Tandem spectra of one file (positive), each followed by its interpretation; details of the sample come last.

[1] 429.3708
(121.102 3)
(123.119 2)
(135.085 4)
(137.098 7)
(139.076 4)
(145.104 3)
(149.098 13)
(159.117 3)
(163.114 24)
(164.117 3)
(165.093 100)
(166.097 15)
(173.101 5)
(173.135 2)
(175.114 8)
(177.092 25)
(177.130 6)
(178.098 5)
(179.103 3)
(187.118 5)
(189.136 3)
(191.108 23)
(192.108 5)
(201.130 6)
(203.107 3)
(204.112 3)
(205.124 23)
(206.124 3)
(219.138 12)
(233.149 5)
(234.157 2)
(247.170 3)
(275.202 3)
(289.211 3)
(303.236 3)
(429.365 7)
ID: The ion is C29H49O2+. A better scan would help confirm this. Some main peaks are unassigned, so the spectrum may be mixed. Observed at 528 s.

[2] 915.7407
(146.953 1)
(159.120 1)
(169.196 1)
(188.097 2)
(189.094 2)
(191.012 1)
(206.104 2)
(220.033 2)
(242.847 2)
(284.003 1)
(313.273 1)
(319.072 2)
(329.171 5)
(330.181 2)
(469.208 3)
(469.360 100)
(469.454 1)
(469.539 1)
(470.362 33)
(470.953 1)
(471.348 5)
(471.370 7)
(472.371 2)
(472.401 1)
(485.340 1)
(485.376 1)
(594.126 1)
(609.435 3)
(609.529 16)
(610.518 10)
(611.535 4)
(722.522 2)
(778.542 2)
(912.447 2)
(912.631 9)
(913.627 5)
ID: Ion formula probably C58H100NaO6+. A better scan would help confirm this. Some main peaks are unassigned, so the spectrum may be mixed. Observed at 529 s.

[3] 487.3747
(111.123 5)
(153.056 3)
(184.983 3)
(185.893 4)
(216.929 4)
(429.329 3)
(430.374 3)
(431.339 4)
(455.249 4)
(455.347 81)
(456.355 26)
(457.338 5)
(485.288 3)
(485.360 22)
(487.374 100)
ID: Ion formula probably C31H51O4+. A better scan would help confirm this. Observed at 530 s.

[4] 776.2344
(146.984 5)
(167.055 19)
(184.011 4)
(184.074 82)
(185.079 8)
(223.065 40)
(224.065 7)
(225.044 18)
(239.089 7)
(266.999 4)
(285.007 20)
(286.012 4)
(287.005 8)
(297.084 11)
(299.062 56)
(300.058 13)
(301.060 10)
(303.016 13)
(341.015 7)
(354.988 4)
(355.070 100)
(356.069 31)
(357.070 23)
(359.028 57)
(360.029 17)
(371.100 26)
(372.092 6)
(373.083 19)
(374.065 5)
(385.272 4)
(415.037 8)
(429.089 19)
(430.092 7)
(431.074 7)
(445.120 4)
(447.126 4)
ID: Reads as siloxane background ion. Confidence 0.95. Observed at 535 s.

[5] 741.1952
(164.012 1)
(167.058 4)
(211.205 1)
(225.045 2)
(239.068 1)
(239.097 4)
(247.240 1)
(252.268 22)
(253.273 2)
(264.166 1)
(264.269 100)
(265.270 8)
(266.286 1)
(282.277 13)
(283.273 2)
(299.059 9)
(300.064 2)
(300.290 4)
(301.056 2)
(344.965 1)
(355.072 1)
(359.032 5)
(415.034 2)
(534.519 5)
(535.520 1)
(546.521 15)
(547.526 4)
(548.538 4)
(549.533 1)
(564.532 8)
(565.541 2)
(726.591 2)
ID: Reads as siloxane background ion. A better scan would help confirm this. Confidence 0.93. Observed at 535 s.

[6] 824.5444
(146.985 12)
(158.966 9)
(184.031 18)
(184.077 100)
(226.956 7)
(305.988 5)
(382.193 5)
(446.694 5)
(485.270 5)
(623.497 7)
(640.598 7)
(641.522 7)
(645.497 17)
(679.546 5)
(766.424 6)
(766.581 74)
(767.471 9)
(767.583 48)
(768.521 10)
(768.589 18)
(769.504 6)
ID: Ion formula probably C45H79NO10P+. A better scan would help confirm this. Observed at 539 s.

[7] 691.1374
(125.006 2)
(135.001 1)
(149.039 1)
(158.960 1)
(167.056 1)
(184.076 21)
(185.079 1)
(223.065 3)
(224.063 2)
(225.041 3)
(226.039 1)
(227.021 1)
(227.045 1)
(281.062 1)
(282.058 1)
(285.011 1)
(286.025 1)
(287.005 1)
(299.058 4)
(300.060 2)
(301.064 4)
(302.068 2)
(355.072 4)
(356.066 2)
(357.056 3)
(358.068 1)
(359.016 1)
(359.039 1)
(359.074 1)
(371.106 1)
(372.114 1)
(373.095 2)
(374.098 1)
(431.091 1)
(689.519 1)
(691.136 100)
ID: Reads as inorganic or metal-containing ion. A better scan would help confirm this. Confidence 0.65. Observed at 544 s.

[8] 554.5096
(96.086 3)
(97.074 4)
(142.943 5)
(158.967 3)
(200.960 3)
(201.860 3)
(226.953 5)
(252.266 37)
(264.015 3)
(264.268 100) [C18H34N+]
(265.273 28)
(266.261 4)
(269.808 3)
(282.277 14) [C18H36NO+]
(294.947 3)
(296.294 3)
(296.319 4)
(318.293 3)
(403.286 3)
(527.319 4)
(551.398 3)
(551.634 8)
(552.450 3)
(552.630 10)
ID: Ion formula probably C34H68NO4+. Another ion of the same compound would help confirm this. Confidence 0.58. Observed at 545 s.

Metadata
Source given for the study: animalia
Instrument: maXis
Preparation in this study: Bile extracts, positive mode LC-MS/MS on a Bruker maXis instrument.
Material: bile
Method: positive mode LC-MS/MS, maXis
Dataset: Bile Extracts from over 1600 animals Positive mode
